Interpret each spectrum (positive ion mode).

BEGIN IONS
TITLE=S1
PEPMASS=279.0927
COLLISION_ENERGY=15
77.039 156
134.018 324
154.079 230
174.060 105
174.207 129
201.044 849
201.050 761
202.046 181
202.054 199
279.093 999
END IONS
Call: [M+H]+ of C18H15OP, probably Triphenylphosphine oxide, O=P(c1ccccc1)(c1ccccc1)c1ccccc1. Retention time: 337 s.

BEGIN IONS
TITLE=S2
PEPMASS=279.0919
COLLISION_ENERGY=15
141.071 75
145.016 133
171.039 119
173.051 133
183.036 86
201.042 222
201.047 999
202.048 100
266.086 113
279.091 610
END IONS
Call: [M+H]+ of C18H15OP; best candidate, uncertain: Triphenylphosphine oxide, O=P(c1ccccc1)(c1ccccc1)c1ccccc1. This scan alone may not settle the call. (p = 0.67). Retention time: 342 s.
Peak assignments: 279.091: C18H16OP+ precursor; 201.047: C12H10OP+ (C6H6 lost)
Structure candidates for C18H15OP [M+H]+, most likely first: Triphenylphosphine oxide, O=P(c1ccccc1)(c1ccccc1)c1ccccc1: 0.67; none of these: 0.33

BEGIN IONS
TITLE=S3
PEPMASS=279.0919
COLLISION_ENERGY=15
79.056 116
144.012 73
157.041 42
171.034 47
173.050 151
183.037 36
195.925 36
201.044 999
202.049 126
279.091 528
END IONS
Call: [M+H]+ of C18H15OP; best candidate, uncertain: Triphenylphosphine oxide, O=P(c1ccccc1)(c1ccccc1)c1ccccc1. (p = 0.70). Retention time: 342 s.
Peak assignments: 279.091: C18H16OP+ precursor; 201.044: C12H10OP+ (C6H6 lost)
Structure candidates for C18H15OP [M+H]+, most likely first: Triphenylphosphine oxide, O=P(c1ccccc1)(c1ccccc1)c1ccccc1: 0.70; none of these: 0.30

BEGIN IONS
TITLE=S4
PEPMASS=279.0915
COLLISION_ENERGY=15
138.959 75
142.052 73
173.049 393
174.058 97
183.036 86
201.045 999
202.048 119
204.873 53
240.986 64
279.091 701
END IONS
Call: [M+H]+ of C18H15OP; best candidate, uncertain: Triphenylphosphine oxide, O=P(c1ccccc1)(c1ccccc1)c1ccccc1. (p = 0.69). Retention time: 343 s.
Peak assignments: 279.091: C18H16OP+ precursor; 201.045: C12H10OP+ (C6H6 lost)
Structure candidates for C18H15OP [M+H]+, most likely first: Triphenylphosphine oxide, O=P(c1ccccc1)(c1ccccc1)c1ccccc1: 0.69; none of these: 0.31

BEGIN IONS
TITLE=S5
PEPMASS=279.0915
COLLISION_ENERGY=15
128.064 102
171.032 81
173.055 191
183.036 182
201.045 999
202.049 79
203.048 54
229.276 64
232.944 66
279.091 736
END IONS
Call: [M+H]+ of C18H15OP, probably Triphenylphosphine oxide, O=P(c1ccccc1)(c1ccccc1)c1ccccc1. Class: Benzene and substituted derivatives. (p = 0.90). Retention time: 344 s.
Peak assignments: 279.091: C18H16OP+ precursor; 201.045: C12H10OP+ from *P(=O)(c1ccccc1)c1ccccc1
Structure candidates for C18H15OP [M+H]+, most likely first: Triphenylphosphine oxide, O=P(c1ccccc1)(c1ccccc1)c1ccccc1: 0.90; none of these: 0.10

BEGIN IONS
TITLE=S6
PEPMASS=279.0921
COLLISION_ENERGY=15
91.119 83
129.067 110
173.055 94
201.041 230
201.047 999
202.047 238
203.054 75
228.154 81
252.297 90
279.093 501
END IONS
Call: [M+H]+ of C18H15OP, probably Triphenylphosphine oxide, O=P(c1ccccc1)(c1ccccc1)c1ccccc1. Class: Benzene and substituted derivatives. This scan alone may not settle the call. (p = 0.85). Retention time: 345 s.
Peak assignments: 279.093: C18H16OP+ precursor; 201.047: C12H10OP+ from *P(=O)(c1ccccc1)c1ccccc1
Structure candidates for C18H15OP [M+H]+, most likely first: Triphenylphosphine oxide, O=P(c1ccccc1)(c1ccccc1)c1ccccc1: 0.85; none of these: 0.15

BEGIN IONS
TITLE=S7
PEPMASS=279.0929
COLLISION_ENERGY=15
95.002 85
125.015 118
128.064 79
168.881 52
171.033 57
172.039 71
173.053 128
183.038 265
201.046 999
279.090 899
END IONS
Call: Best structure, with high confidence: Triphenylphosphine oxide, O=P(c1ccccc1)(c1ccccc1)c1ccccc1 (C18H15OP, [M+H]+). Class: Benzene and substituted derivatives. This scan alone may not settle the call. (p = 0.93). Retention time: 349 s.
Peak assignments: 279.090: C18H16OP+ precursor; 201.046: C12H10OP+ from *P(=O)(c1ccccc1)c1ccccc1; 125.015: C6H6OP+ (C12H10 lost)
Structure candidates for C18H15OP [M+H]+, most likely first: Triphenylphosphine oxide, O=P(c1ccccc1)(c1ccccc1)c1ccccc1: 0.93; none of these: 0.07

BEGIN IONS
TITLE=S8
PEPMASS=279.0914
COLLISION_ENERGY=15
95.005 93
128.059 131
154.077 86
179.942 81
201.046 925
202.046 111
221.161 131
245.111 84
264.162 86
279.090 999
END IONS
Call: [M+H]+ of C18H15OP, probably Triphenylphosphine oxide, O=P(c1ccccc1)(c1ccccc1)c1ccccc1. (p = 0.87). Retention time: 358 s.
Peak assignments: 279.090: C18H16OP+ precursor; 201.046: C12H10OP+ from *P(=O)(c1ccccc1)c1ccccc1
Structure candidates for C18H15OP [M+H]+, most likely first: Triphenylphosphine oxide, O=P(c1ccccc1)(c1ccccc1)c1ccccc1: 0.87; none of these: 0.13

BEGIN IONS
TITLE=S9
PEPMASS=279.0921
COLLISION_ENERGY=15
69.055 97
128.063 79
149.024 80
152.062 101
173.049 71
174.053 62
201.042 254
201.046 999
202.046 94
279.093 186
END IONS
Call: [M+H]+ of C18H15OP; best candidate, uncertain: Triphenylphosphine oxide, O=P(c1ccccc1)(c1ccccc1)c1ccccc1. This scan alone may not settle the call. (p = 0.70). Retention time: 359 s.
Peak assignments: 279.093: C18H16OP+ precursor; 201.046: C12H10OP+ (C6H6 lost)
Structure candidates for C18H15OP [M+H]+, most likely first: Triphenylphosphine oxide, O=P(c1ccccc1)(c1ccccc1)c1ccccc1: 0.70; none of these: 0.30

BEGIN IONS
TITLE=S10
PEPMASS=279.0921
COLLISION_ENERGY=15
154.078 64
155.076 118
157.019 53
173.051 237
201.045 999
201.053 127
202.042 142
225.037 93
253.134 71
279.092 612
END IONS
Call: [M+H]+ of C18H15OP, probably Triphenylphosphine oxide, O=P(c1ccccc1)(c1ccccc1)c1ccccc1. Class: Benzene and substituted derivatives. (p = 0.71). Retention time: 360 s.
Peak assignments: 279.092: C18H16OP+ precursor; 201.045: C12H10OP+ from *P(=O)(c1ccccc1)c1ccccc1
Structure candidates for C18H15OP [M+H]+, most likely first: Triphenylphosphine oxide, O=P(c1ccccc1)(c1ccccc1)c1ccccc1: 0.71; none of these: 0.29

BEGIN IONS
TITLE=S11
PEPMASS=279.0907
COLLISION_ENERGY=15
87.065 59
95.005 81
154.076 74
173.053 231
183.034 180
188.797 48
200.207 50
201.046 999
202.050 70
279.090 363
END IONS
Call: [M+H]+ of C18H15OP; best candidate, uncertain: Triphenylphosphine oxide, O=P(c1ccccc1)(c1ccccc1)c1ccccc1. This scan alone may not settle the call. (p = 0.68). Retention time: 361 s.
Peak assignments: 279.090: C18H16OP+ precursor; 201.046: C12H10OP+ (C6H6 lost)
Structure candidates for C18H15OP [M+H]+, most likely first: Triphenylphosphine oxide, O=P(c1ccccc1)(c1ccccc1)c1ccccc1: 0.68; 5-phenyl-8,9-dihydrobenzo[b]phosphindole 5-oxide, O=P1(c2ccccc2)C2=C(CCC=C2)c2ccccc21: 0.03; none of these: 0.29

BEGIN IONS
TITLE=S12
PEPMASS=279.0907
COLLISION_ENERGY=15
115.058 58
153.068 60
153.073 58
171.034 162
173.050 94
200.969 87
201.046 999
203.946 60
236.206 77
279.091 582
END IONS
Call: [M+H]+ of C18H15OP, probably Triphenylphosphine oxide, O=P(c1ccccc1)(c1ccccc1)c1ccccc1. (p = 0.71). Retention time: 361 s.
Peak assignments: 279.091: C18H16OP+ precursor; 201.046: C12H10OP+ from *P(=O)(c1ccccc1)c1ccccc1
Structure candidates for C18H15OP [M+H]+, most likely first: Triphenylphosphine oxide, O=P(c1ccccc1)(c1ccccc1)c1ccccc1: 0.71; none of these: 0.29

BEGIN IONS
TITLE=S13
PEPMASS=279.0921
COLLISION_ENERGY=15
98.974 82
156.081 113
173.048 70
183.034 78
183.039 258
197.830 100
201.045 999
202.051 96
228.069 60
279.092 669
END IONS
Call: [M+H]+ of C18H15OP; best candidate, uncertain: Triphenylphosphine oxide, O=P(c1ccccc1)(c1ccccc1)c1ccccc1. This scan alone may not settle the call. (p = 0.68). Retention time: 362 s.
Peak assignments: 279.092: C18H16OP+ precursor; 201.045: C12H10OP+ (C6H6 lost)
Structure candidates for C18H15OP [M+H]+, most likely first: Triphenylphosphine oxide, O=P(c1ccccc1)(c1ccccc1)c1ccccc1: 0.68; 5-phenyl-8,9-dihydrobenzo[b]phosphindole 5-oxide, O=P1(c2ccccc2)C2=C(CCC=C2)c2ccccc21: 0.03; none of these: 0.29

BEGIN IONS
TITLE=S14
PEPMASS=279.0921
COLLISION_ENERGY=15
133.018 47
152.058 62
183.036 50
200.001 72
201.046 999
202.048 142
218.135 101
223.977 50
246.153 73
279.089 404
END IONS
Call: [M+H]+ of C18H15OP, probably Triphenylphosphine oxide, O=P(c1ccccc1)(c1ccccc1)c1ccccc1. (p = 0.71). Retention time: 362 s.
Peak assignments: 279.089: C18H16OP+ precursor; 201.046: C12H10OP+ from *P(=O)(c1ccccc1)c1ccccc1
Structure candidates for C18H15OP [M+H]+, most likely first: Triphenylphosphine oxide, O=P(c1ccccc1)(c1ccccc1)c1ccccc1: 0.71; none of these: 0.29

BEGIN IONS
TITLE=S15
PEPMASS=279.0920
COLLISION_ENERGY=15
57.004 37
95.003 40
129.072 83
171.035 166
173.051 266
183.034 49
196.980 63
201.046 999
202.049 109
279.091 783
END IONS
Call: [M+H]+ of C18H15OP, probably Triphenylphosphine oxide, O=P(c1ccccc1)(c1ccccc1)c1ccccc1. Class: Benzene and substituted derivatives. (p = 0.71). Retention time: 366 s.
Peak assignments: 279.091: C18H16OP+ precursor; 201.046: C12H10OP+ from *P(=O)(c1ccccc1)c1ccccc1
Structure candidates for C18H15OP [M+H]+, most likely first: Triphenylphosphine oxide, O=P(c1ccccc1)(c1ccccc1)c1ccccc1: 0.71; none of these: 0.29

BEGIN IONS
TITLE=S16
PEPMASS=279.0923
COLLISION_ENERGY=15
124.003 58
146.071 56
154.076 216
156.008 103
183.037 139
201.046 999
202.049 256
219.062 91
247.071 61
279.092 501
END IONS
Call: C18H16OP+; most likely C18H15OP as [M+H]+. No structure assigned. This scan alone may not settle the call. (p = 0.93). Retention time: 370 s.
Peak assignments: 279.092: C18H16OP+ precursor; 201.046: C12H10OP+ (C6H6 lost)
Structure candidates for C18H15OP [M+H]+, most likely first: Triphenylphosphine oxide, O=P(c1ccccc1)(c1ccccc1)c1ccccc1: 0.10; none of these: 0.90

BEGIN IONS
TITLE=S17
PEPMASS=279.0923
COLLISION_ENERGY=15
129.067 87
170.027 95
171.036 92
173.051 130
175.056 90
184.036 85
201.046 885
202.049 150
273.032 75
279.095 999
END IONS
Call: [M+H]+ of C18H15OP; best candidate, uncertain: Triphenylphosphine oxide, O=P(c1ccccc1)(c1ccccc1)c1ccccc1. Class: Benzene and substituted derivatives. (p = 0.67). Retention time: 371 s.
Peak assignments: 279.095: C18H16OP+ precursor; 201.046: C12H10OP+ (C6H6 lost)
Structure candidates for C18H15OP [M+H]+, most likely first: Triphenylphosphine oxide, O=P(c1ccccc1)(c1ccccc1)c1ccccc1: 0.67; none of these: 0.33

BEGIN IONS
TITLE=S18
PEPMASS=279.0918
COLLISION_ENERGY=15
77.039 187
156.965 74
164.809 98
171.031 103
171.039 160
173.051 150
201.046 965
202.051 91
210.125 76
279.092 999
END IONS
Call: [M+H]+ of C18H15OP; best candidate, uncertain: Triphenylphosphine oxide, O=P(c1ccccc1)(c1ccccc1)c1ccccc1. Class: Benzene and substituted derivatives. This scan alone may not settle the call. (p = 0.58). Retention time: 372 s.
Peak assignments: 279.092: C18H16OP+ precursor; 201.046: C12H10OP+ (C6H6 lost)
Structure candidates for C18H15OP [M+H]+, most likely first: Triphenylphosphine oxide, O=P(c1ccccc1)(c1ccccc1)c1ccccc1: 0.58; none of these: 0.42

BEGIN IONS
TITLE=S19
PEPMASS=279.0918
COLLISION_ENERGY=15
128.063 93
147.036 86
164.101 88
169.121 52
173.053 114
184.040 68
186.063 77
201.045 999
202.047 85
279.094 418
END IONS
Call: [M+H]+ of C18H15OP; best candidate, uncertain: Triphenylphosphine oxide, O=P(c1ccccc1)(c1ccccc1)c1ccccc1. Class: Benzene and substituted derivatives. (p = 0.62). Retention time: 372 s.
Peak assignments: 279.094: C18H16OP+ precursor; 201.045: C12H10OP+ (C6H6 lost)
Structure candidates for C18H15OP [M+H]+, most likely first: Triphenylphosphine oxide, O=P(c1ccccc1)(c1ccccc1)c1ccccc1: 0.62; none of these: 0.38

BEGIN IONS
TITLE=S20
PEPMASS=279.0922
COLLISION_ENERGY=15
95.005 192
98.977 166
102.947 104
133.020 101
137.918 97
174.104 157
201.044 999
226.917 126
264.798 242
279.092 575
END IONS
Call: [M+H]+ of C18H15OP; best candidate, uncertain: Triphenylphosphine oxide, O=P(c1ccccc1)(c1ccccc1)c1ccccc1. (p = 0.54). Retention time: 373 s.
Peak assignments: 279.092: C18H16OP+ precursor; 201.044: C12H10OP+ (C6H6 lost)
Structure candidates for C18H15OP [M+H]+, most likely first: Triphenylphosphine oxide, O=P(c1ccccc1)(c1ccccc1)c1ccccc1: 0.54; 5-phenyl-7,8-dihydrobenzo[b]phosphindole 5-oxide, O=P1(c2ccccc2)C2=CCCC=C2c2ccccc21: 0.05; none of these: 0.41

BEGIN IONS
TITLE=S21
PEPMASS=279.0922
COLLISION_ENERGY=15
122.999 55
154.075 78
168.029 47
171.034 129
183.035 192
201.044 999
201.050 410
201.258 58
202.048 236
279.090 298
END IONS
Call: [M+H]+ of C18H15OP; best candidate, uncertain: Triphenylphosphine oxide, O=P(c1ccccc1)(c1ccccc1)c1ccccc1. (p = 0.69). Retention time: 374 s.
Peak assignments: 279.090: C18H16OP+ precursor; 201.044: C12H10OP+ (C6H6 lost); 122.999: C6H4OP+ (C12H12 lost)
Structure candidates for C18H15OP [M+H]+, most likely first: Triphenylphosphine oxide, O=P(c1ccccc1)(c1ccccc1)c1ccccc1: 0.69; none of these: 0.31

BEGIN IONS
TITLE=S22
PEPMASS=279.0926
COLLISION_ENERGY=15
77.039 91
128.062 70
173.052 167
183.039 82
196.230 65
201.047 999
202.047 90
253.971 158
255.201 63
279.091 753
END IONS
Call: [M+H]+ of C18H15OP, probably Triphenylphosphine oxide, O=P(c1ccccc1)(c1ccccc1)c1ccccc1. Class: Benzene and substituted derivatives. (p = 0.90). Retention time: 375 s.
Peak assignments: 279.091: C18H16OP+ precursor; 201.047: C12H10OP+ from *P(=O)(c1ccccc1)c1ccccc1
Structure candidates for C18H15OP [M+H]+, most likely first: Triphenylphosphine oxide, O=P(c1ccccc1)(c1ccccc1)c1ccccc1: 0.90; none of these: 0.10

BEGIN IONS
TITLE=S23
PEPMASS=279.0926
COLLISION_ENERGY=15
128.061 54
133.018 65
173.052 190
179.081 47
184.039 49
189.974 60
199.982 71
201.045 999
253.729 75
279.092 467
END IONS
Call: [M+H]+ of C18H15OP, probably Triphenylphosphine oxide, O=P(c1ccccc1)(c1ccccc1)c1ccccc1. (p = 0.87). Retention time: 375 s.
Peak assignments: 279.092: C18H16OP+ precursor; 201.045: C12H10OP+ from *P(=O)(c1ccccc1)c1ccccc1
Structure candidates for C18H15OP [M+H]+, most likely first: Triphenylphosphine oxide, O=P(c1ccccc1)(c1ccccc1)c1ccccc1: 0.87; none of these: 0.13

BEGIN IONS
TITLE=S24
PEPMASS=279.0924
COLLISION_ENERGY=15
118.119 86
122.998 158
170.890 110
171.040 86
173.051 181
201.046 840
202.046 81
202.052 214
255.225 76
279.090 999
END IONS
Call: [M+H]+ of C18H15OP, probably Triphenylphosphine oxide, O=P(c1ccccc1)(c1ccccc1)c1ccccc1. (p = 0.87). Retention time: 376 s.
Peak assignments: 279.090: C18H16OP+ precursor; 201.046: C12H10OP+ from *P(=O)(c1ccccc1)c1ccccc1; 122.998: C6H4OP+ (C12H12 lost)
Structure candidates for C18H15OP [M+H]+, most likely first: Triphenylphosphine oxide, O=P(c1ccccc1)(c1ccccc1)c1ccccc1: 0.87; none of these: 0.13

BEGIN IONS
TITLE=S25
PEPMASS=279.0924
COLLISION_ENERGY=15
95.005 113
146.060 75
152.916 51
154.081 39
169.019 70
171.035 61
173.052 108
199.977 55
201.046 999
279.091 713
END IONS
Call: [M+H]+ of C18H15OP; best candidate, uncertain: Triphenylphosphine oxide, O=P(c1ccccc1)(c1ccccc1)c1ccccc1. (p = 0.70). Retention time: 378 s.
Peak assignments: 279.091: C18H16OP+ precursor; 201.046: C12H10OP+ (C6H6 lost)
Structure candidates for C18H15OP [M+H]+, most likely first: Triphenylphosphine oxide, O=P(c1ccccc1)(c1ccccc1)c1ccccc1: 0.70; none of these: 0.30

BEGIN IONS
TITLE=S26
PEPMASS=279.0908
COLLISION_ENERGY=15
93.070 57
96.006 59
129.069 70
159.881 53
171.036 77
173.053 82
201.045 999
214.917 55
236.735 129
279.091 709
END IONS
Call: C18H16OP+; most likely C18H15OP as [M+H]+. No structure assigned. This scan alone may not settle the call. (p = 0.93). Retention time: 379 s.
Peak assignments: 279.091: C18H16OP+ precursor; 201.045: C12H10OP+ (C6H6 lost)
Structure candidates for C18H15OP [M+H]+, most likely first: Triphenylphosphine oxide, O=P(c1ccccc1)(c1ccccc1)c1ccccc1: 0.10; none of these: 0.90

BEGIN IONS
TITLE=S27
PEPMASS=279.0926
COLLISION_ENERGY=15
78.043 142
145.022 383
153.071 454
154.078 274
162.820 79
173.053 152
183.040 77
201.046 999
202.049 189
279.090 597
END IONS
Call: Best structure, with high confidence: Triphenylphosphine oxide, O=P(c1ccccc1)(c1ccccc1)c1ccccc1 (C18H15OP, [M+H]+). Retention time: 382 s.

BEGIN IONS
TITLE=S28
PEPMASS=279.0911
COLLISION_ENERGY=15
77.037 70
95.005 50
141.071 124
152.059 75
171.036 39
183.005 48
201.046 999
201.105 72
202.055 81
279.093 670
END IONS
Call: [M+H]+ of C18H15OP; best candidate, uncertain: Triphenylphosphine oxide, O=P(c1ccccc1)(c1ccccc1)c1ccccc1. (p = 0.67). Retention time: 384 s.
Peak assignments: 279.093: C18H16OP+ precursor; 201.046: C12H10OP+ (C6H6 lost)
Structure candidates for C18H15OP [M+H]+, most likely first: Triphenylphosphine oxide, O=P(c1ccccc1)(c1ccccc1)c1ccccc1: 0.67; none of these: 0.33

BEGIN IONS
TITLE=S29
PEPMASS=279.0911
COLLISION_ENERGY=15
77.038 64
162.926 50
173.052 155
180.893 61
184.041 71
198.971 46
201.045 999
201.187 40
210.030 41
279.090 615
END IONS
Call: [M+H]+ of C18H15OP, probably Triphenylphosphine oxide, O=P(c1ccccc1)(c1ccccc1)c1ccccc1. (p = 0.87). Retention time: 384 s.
Peak assignments: 279.090: C18H16OP+ precursor; 201.045: C12H10OP+ from *P(=O)(c1ccccc1)c1ccccc1
Structure candidates for C18H15OP [M+H]+, most likely first: Triphenylphosphine oxide, O=P(c1ccccc1)(c1ccccc1)c1ccccc1: 0.87; none of these: 0.13

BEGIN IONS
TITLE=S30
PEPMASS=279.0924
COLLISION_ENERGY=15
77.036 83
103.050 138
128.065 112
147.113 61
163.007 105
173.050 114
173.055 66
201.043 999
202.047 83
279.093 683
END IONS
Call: [M+H]+ of C18H15OP, probably Triphenylphosphine oxide, O=P(c1ccccc1)(c1ccccc1)c1ccccc1. (p = 0.71). Retention time: 386 s.
Peak assignments: 279.093: C18H16OP+ precursor; 201.043: C12H10OP+ from *P(=O)(c1ccccc1)c1ccccc1
Structure candidates for C18H15OP [M+H]+, most likely first: Triphenylphosphine oxide, O=P(c1ccccc1)(c1ccccc1)c1ccccc1: 0.71; none of these: 0.29

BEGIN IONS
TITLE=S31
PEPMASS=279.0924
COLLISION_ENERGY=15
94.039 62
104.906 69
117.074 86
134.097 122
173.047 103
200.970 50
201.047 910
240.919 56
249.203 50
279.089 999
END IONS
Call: [M+H]+ of C18H15OP; best candidate, uncertain: Triphenylphosphine oxide, O=P(c1ccccc1)(c1ccccc1)c1ccccc1. (p = 0.64). Retention time: 386 s.
Peak assignments: 279.089: C18H16OP+ precursor; 201.047: C12H10OP+ (C6H6 lost)
Structure candidates for C18H15OP [M+H]+, most likely first: Triphenylphosphine oxide, O=P(c1ccccc1)(c1ccccc1)c1ccccc1: 0.64; 2-diphenylphosphanylphenol, Oc1ccccc1P(c1ccccc1)c1ccccc1: 0.03; 4-diphenylphosphanylphenol, Oc1ccc(P(c2ccccc2)c2ccccc2)cc1: 0.03; none of these: 0.30

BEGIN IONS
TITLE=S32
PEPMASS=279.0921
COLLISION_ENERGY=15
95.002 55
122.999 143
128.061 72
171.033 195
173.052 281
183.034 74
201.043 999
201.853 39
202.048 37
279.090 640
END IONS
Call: [M+H]+ of C18H15OP, probably Triphenylphosphine oxide, O=P(c1ccccc1)(c1ccccc1)c1ccccc1. Retention time: 388 s.

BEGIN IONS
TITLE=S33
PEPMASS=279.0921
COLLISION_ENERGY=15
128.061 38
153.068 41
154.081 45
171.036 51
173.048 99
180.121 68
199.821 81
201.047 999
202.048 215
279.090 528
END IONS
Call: C18H16OP+; most likely C18H15OP as [M+H]+. No structure assigned. This scan alone may not settle the call. (p = 0.93). Retention time: 388 s.
Peak assignments: 279.090: C18H16OP+ precursor; 201.047: C12H10OP+ (C6H6 lost)
Structure candidates for C18H15OP [M+H]+, most likely first: Triphenylphosphine oxide, O=P(c1ccccc1)(c1ccccc1)c1ccccc1: 0.10; none of these: 0.90

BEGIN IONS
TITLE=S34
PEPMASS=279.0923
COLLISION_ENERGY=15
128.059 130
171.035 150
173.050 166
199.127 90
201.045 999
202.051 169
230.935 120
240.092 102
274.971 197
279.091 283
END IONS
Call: [M+H]+ of C18H15OP, probably Triphenylphosphine oxide, O=P(c1ccccc1)(c1ccccc1)c1ccccc1. Class: Benzene and substituted derivatives. (p = 0.70). Retention time: 388 s.
Peak assignments: 279.091: C18H16OP+ precursor; 201.045: C12H10OP+ from *P(=O)(c1ccccc1)c1ccccc1
Structure candidates for C18H15OP [M+H]+, most likely first: Triphenylphosphine oxide, O=P(c1ccccc1)(c1ccccc1)c1ccccc1: 0.70; none of these: 0.30

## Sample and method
Mass spectrometer: Waters SYNAPT G2-S
